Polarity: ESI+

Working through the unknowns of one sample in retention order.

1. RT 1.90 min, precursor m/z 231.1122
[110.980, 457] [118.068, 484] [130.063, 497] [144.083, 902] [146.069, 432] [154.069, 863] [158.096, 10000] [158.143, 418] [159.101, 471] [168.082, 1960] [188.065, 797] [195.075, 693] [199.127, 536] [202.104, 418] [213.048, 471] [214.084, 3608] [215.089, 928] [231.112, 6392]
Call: Tentatively Tetrahydroharman-3-carboxylic acid, CC1NC(C(=O)O)Cc2c1[nH]c1ccccc21 (C13H14N2O2, [M+H]+). Class: Harmala alkaloids. This scan alone may not settle the call. Estimated probability 0.70.
Ranked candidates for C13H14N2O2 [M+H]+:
- Tetrahydroharman-3-carboxylic acid, CC1NC(C(=O)O)Cc2c1[nH]c1ccccc21 0.70
- none of these 0.30
Fragment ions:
- 231.112 = C13H15N2O2+ precursor
- 158.096 = C11H12N+

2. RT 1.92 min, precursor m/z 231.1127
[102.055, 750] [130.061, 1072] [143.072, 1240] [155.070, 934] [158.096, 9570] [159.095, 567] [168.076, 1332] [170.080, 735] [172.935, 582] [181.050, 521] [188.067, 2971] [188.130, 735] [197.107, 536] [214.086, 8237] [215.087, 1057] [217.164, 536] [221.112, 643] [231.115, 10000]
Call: Neutral losses: NH3 to 214.086. Small ions: 158.096 C11H12N+.

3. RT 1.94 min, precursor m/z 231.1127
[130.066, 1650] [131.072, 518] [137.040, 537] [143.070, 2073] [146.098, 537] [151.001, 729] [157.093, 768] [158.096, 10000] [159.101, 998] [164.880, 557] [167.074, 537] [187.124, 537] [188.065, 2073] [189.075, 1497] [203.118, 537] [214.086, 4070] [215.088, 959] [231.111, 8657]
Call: Tentatively Tetrahydroharman-3-carboxylic acid, CC1NC(C(=O)O)Cc2c1[nH]c1ccccc21 (C13H14N2O2, [M+H]+). This scan alone may not settle the call. Estimated probability 0.70.
Ranked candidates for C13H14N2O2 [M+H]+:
- Tetrahydroharman-3-carboxylic acid, CC1NC(C(=O)O)Cc2c1[nH]c1ccccc21 0.70
- none of these 0.30
Fragment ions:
- 214.086 = C13H12NO2+
- 203.118 = C12H15N2O+
- 158.096 = C11H12N+

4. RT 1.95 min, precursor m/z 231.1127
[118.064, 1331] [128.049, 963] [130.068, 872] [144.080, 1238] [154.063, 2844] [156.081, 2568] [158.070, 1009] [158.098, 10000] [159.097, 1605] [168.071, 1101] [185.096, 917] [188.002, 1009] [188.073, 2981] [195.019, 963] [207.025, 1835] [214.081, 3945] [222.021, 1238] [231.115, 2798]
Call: The ion is C13H15N2O2+. Some main peaks are unassigned, so the spectrum may be mixed.

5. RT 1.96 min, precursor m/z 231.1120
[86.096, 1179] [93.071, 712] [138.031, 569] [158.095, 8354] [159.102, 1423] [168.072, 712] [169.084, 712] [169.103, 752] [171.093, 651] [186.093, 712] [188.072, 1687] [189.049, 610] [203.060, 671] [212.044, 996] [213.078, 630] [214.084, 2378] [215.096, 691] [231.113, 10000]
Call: C13H15N2O2+; most likely C13H14N2O2 as [M+H]+. No structure assigned. Estimated probability 0.75.
Ranked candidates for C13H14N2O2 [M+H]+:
- Tetrahydroharman-3-carboxylic acid, CC1NC(C(=O)O)Cc2c1[nH]c1ccccc21 0.34
- none of these 0.66
Fragment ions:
- 231.113 = C13H15N2O2+ precursor
- 158.095 = C11H12N+

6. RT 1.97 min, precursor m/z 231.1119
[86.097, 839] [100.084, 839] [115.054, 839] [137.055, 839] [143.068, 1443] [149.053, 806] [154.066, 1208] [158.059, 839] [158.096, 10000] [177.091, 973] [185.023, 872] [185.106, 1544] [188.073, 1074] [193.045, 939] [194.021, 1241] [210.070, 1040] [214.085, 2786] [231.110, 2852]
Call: C13H15N2O2+; most likely C13H14N2O2 as [M+H]+. No structure assigned. Estimated probability 0.80.
Ranked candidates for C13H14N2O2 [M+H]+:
- Tetrahydroharman-3-carboxylic acid, CC1NC(C(=O)O)Cc2c1[nH]c1ccccc21 0.15
- none of these 0.85
Fragment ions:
- 231.110 = C13H15N2O2+ precursor
- 214.085 = C13H12NO2+
- 185.106 = C12H13N2+
- 158.096 = C11H12N+
- 158.059 = C10H8NO+
- 115.054 = C9H7+

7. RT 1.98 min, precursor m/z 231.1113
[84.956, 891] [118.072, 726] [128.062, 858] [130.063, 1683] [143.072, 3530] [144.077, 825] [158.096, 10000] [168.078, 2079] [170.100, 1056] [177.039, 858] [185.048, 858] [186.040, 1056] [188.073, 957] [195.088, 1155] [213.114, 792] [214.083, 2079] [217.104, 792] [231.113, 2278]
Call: Best ion formula, uncertain: C13H15N2O2+. Estimated probability 0.82.
Ranked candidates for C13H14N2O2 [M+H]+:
- Tetrahydroharman-3-carboxylic acid, CC1NC(C(=O)O)Cc2c1[nH]c1ccccc21 0.15
- none of these 0.85
Fragment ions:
- 231.113 = C13H15N2O2+ precursor
- 158.096 = C11H12N+
- 143.072 = C10H9N+•

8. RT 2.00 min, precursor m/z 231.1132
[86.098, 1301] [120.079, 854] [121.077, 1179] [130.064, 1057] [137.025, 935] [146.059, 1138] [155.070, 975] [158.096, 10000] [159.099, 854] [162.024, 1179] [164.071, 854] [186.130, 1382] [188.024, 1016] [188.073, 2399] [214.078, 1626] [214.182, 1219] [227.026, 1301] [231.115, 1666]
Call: C13H15N2O2+; most likely C13H14N2O2 as [M+H]+. No structure assigned.

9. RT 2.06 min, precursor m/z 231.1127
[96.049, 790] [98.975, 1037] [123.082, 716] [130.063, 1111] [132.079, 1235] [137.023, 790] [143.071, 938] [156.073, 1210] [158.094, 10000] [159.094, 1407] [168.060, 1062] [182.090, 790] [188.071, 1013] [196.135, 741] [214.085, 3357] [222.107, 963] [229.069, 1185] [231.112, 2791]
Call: The ion is C13H15N2O2+. Some main peaks are unassigned, so the spectrum may be mixed.

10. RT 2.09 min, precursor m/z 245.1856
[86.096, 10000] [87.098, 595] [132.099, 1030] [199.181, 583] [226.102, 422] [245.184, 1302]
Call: C12H25N2O3+; most likely C12H24N2O3 as [M+H]+. No structure assigned. This scan alone may not settle the call. Estimated probability 0.86.
Ranked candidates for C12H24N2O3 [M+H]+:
- Leucylleucine, CC(C)CC(N)C(=O)NC(CC(C)C)C(=O)O 0.12
- H-Leu-Ile-OH, CCC(C)C(NC(=O)C(N)CC(C)C)C(=O)O 0.11
- none of these 0.77
Fragment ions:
- 245.184 = C12H25N2O3+ precursor
- 86.096 = C5H12N+

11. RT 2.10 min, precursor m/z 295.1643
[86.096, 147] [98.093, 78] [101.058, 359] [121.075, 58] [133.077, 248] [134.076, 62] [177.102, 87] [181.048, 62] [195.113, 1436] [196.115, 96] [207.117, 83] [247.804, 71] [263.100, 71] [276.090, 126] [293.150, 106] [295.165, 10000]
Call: Candidate ion formulas, none certain: C15H23N2O4+ (40% of fragment height). If right, neutral C15H22N2O4, [M+H]+. If C15H23N2O4+: fragment formulas: 195.113 C10H15N2O2+, 177.102 C10H13N2O+, 121.075 C7H9N2+, 101.058 C5H9O2+, 86.096 C5H12N+.

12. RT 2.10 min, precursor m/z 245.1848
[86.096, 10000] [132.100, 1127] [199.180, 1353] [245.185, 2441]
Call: C12H25N2O3+; most likely C12H24N2O3 as [M+H]+. No structure assigned. This scan alone may not settle the call. Estimated probability 0.84.
Ranked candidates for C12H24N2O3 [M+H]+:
- Leucylleucine, CC(C)CC(N)C(=O)NC(CC(C)C)C(=O)O 0.12
- H-Leu-Ile-OH, CCC(C)C(NC(=O)C(N)CC(C)C)C(=O)O 0.11
- none of these 0.77
Fragment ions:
- 245.185 = C12H25N2O3+ precursor
- 199.180 = C11H23N2O+
- 86.096 = C5H12N+

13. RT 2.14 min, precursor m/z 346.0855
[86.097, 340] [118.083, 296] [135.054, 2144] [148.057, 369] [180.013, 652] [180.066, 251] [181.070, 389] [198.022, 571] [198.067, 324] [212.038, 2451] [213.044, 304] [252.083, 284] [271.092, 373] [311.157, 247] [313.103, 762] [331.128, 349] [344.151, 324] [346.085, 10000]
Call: The ion is C16H16N3O4S+. This scan alone may not settle the call.

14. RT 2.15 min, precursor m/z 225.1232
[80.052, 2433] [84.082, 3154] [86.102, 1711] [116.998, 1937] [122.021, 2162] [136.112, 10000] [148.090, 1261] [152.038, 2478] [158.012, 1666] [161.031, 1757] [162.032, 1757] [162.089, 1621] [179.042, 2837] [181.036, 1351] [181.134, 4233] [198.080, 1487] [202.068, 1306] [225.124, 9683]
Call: Neutral losses: CO2 to 181.134. Small ions: 136.112 C9H14N+.

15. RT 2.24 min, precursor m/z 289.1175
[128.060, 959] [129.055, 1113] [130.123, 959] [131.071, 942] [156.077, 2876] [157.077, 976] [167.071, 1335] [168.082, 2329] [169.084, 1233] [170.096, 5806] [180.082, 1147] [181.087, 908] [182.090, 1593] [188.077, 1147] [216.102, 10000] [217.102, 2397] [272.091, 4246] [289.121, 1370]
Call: C15H17N2O4+; most likely C15H16N2O4 as [M+H]+. No structure assigned. Estimated probability 0.80.
Fragment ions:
- 272.091 = C15H14NO4+
- 216.102 = C13H14NO2+
- 170.096 = C12H12N+
- 129.055 = C6H9O3+

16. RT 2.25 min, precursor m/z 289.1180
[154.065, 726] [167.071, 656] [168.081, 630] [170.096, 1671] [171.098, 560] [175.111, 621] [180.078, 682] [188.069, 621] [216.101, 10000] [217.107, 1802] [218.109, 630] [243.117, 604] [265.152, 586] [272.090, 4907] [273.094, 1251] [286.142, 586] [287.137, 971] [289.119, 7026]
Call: Tentatively O=C(O)CCC1NC(C(=O)O)Cc2c1[nH]c1ccccc21 (C15H16N2O4, [M+H]+). Estimated probability 0.53.
Ranked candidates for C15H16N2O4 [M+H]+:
- O=C(O)CCC1NC(C(=O)O)Cc2c1[nH]c1ccccc21 0.53
- O=C(O)CCC1(C(=O)O)NCCc2c1[nH]c1ccccc21 0.04
- none of these 0.43
Fragment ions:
- 289.119 = C15H17N2O4+ precursor
- 272.090 = C15H14NO4+
- 216.101 = C13H14NO2+
- 188.069 = C11H10NO2+
- 175.111 = C12H15O+
- 170.096 = C12H12N+
- 168.081 = C12H10N+
- 154.065 = C11H8N+

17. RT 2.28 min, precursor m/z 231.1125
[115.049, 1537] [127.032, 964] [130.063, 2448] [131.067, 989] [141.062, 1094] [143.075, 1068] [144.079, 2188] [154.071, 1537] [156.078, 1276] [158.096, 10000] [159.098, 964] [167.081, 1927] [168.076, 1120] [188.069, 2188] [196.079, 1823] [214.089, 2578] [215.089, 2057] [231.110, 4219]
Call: [M+H]+ of C13H14N2O2; a weak lead is Tetrahydroharman-3-carboxylic acid, CC1NC(C(=O)O)Cc2c1[nH]c1ccccc21 or something close to it.

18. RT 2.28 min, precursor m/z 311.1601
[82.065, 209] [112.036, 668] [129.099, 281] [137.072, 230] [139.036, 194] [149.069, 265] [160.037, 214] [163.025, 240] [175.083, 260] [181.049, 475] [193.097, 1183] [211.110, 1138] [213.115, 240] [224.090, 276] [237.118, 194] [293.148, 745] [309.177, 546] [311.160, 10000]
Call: Best ion formula, uncertain: C15H23N2O5+. This spectrum alone may not be enough to confirm it.

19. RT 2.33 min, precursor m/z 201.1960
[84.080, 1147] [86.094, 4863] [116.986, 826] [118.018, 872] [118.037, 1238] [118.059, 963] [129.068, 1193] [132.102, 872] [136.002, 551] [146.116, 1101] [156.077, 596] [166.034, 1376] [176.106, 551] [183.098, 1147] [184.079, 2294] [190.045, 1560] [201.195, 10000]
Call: Best ion formula, uncertain: C11H25N2O+. Some main peaks are unassigned, so the spectrum may be mixed.

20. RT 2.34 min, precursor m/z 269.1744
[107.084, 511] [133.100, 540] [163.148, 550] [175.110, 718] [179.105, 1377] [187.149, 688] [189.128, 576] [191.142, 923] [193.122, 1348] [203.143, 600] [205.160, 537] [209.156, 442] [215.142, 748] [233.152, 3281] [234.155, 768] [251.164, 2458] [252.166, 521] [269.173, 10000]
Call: C15H25O4+; most likely C15H24O4 as [M+H]+. No structure assigned. Estimated probability 0.84.
Ranked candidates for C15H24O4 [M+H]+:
- Deoxydihydro-artemisinin, CC1CCC2C(C)C(O)OC3OC4(C)CCC1C32O4 0.10
- CC1CCC2C(C)COC3OC4(C)CCC1C32OO4 0.03
- none of these 0.87
Fragment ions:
- 269.173 = C15H25O4+ precursor
- 251.164 = C15H23O3+
- 233.152 = C15H21O2+
- 215.142 = C15H19O+
- 203.143 = C14H19O+
- 193.122 = C12H17O2+
- 191.142 = C13H19O+
- 179.105 = C11H15O2+
- 175.110 = C12H15O+
- 163.148 = C12H19+
- 107.084 = C8H11+

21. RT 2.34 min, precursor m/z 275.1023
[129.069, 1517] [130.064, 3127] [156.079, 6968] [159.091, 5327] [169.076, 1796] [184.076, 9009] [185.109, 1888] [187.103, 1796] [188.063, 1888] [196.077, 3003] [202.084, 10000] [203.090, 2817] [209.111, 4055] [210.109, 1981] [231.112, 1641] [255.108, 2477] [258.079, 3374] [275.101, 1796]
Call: Neutral losses: CO2 to 231.112. Small ions: 159.091 C10H11N2+, 156.079 C11H10N+, 130.064 C9H8N+, 129.069 C10H9+. Possible markers: 159.091 (tryptophan immonium), 130.064 (indole methylene).

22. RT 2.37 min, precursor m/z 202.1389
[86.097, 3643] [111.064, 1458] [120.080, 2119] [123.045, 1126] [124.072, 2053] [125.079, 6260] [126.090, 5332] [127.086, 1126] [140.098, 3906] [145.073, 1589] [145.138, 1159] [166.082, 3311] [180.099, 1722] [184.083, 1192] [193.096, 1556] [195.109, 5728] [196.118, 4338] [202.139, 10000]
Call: Not annotated.

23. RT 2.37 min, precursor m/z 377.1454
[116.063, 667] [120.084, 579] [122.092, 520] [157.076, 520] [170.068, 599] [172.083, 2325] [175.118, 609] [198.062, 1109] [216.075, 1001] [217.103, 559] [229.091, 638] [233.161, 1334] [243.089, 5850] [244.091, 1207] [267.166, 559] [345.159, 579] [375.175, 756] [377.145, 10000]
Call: Tentatively Riboflavin, Cc1cc2nc3c(=O)[nH]c(=O)nc-3n(CC(O)C(O)C(O)CO)c2cc1C (C17H20N4O6, [M+H]+). Class: Pteridines and derivatives. Estimated probability 0.56.
Ranked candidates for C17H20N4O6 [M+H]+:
- Riboflavin, Cc1cc2nc3c(=O)[nH]c(=O)nc-3n(CC(O)C(O)C(O)CO)c2cc1C 0.56
- Cc1ccc2c(nc3c(=O)[nH]c(=O)nc-3n2CC(O)C(O)C(O)CO)c1C 0.08
- Cc1cc2nc3[nH]c(=O)n(CC(O)C(O)C(O)CO)c(=O)c3nc2cc1C 0.05
- none of these 0.31
Fragment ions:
- 377.145 = C17H21N4O6+ precursor
- 243.089 = C14H13NO3+•
- 216.075 = C11H10N3O2+
- 198.062 = C8H10N2O4+•
- 175.118 = C6H15N4O2+
- 170.068 = C7H10N2O3+•
- 157.076 = C10H9N2+
- 122.092 = C3H12N3O2+
- 116.063 = C9H8+•

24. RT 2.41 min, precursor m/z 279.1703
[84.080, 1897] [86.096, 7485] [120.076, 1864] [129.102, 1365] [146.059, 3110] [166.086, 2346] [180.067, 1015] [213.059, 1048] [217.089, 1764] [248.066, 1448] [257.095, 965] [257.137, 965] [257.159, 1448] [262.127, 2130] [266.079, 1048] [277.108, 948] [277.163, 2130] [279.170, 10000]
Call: C15H23N2O3+; most likely C15H22N2O3 as [M+H]+. No structure assigned.

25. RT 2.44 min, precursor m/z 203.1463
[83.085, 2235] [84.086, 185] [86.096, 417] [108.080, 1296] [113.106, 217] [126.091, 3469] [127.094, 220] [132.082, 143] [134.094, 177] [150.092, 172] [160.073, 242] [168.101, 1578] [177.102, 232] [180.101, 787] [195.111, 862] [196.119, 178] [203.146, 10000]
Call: Small ions: 83.085 C6H11+.
